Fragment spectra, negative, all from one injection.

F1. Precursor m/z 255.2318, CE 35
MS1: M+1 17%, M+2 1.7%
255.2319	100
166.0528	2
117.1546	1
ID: Ion formula C16H31O2-; adduct and structure open. This scan alone may not settle the call. Retention 6 s.

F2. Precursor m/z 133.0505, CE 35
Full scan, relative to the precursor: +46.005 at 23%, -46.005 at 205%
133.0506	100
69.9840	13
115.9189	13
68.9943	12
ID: Ion formula probably C5H9O4-. Retention 6 s.

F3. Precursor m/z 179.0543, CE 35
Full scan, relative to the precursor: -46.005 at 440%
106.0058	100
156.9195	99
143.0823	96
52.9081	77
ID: Ion formula probably C6H11O6-. This ion alone may not settle the call. Much of the strong signal is not assigned to this ion. Retention 7 s.

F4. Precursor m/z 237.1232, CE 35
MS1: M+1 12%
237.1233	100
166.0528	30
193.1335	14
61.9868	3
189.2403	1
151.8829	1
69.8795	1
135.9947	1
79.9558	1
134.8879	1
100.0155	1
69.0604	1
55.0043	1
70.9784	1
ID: Ion formula probably C12H17N2O3-. This scan alone may not settle the call. Retention 13 s.

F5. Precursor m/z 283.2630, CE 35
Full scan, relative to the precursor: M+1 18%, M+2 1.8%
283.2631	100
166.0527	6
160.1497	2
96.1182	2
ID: Ion formula C18H35O2-; adduct and structure open. Retention 20 s.

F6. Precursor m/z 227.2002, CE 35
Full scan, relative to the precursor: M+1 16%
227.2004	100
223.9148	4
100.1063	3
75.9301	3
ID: Ion formula probably C14H27O2-. Retention 23 s.

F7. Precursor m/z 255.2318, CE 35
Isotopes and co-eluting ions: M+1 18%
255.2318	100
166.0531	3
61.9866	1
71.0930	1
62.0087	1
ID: Ion formula probably C16H31O2-. Retention 30 s.

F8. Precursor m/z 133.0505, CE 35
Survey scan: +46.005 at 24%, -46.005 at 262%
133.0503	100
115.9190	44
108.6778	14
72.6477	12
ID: Ion formula probably C5H9O4-. This scan alone may not settle the call. Retention 30 s.

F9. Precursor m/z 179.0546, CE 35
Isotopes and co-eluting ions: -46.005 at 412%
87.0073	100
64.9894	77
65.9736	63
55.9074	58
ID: Ion formula probably C6H11O6-. This ion alone may not settle the call. Retention 30 s.

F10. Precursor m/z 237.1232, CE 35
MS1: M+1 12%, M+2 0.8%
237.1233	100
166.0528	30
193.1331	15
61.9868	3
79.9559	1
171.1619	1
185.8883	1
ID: Ion formula probably C12H17N2O3-. This scan alone may not settle the call. Retention 37 s.

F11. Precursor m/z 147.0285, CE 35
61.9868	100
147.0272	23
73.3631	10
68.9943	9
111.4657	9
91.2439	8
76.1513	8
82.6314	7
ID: Ion formula probably C5H7O5-. This scan alone may not settle the call. Much of the strong signal is not assigned to this ion. The spectrum may be mixed. Retention 40 s.

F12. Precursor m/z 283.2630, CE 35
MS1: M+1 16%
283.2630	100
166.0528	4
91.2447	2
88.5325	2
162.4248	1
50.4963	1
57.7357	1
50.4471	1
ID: Ion formula C18H35O2-; adduct and structure open. This scan alone may not settle the call. Retention 44 s.

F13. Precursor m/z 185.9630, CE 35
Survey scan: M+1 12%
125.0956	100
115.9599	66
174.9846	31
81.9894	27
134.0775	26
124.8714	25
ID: Reads as inorganic or metal-containing ion. This scan alone may not settle the call. Estimated probability 0.78. Retention 47 s.

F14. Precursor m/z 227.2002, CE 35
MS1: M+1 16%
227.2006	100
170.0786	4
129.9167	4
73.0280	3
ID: Ion formula probably C14H27O2-. This scan alone may not settle the call. Retention 51 s.

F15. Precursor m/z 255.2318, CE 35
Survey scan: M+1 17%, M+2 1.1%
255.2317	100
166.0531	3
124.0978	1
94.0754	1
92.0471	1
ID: Ion formula probably C16H31O2-. Retention 54 s.

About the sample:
Source: Mus musculus
Mass spectrometer: Thermo Q Exactive Orbitrap
Time: embryonic day 15
Health: normal pregnancy (euglycemic)
Genotype: wild type dam
Treatment: 13C-glucose infusion of dam for 3 hours
Material: maternal serum
Sample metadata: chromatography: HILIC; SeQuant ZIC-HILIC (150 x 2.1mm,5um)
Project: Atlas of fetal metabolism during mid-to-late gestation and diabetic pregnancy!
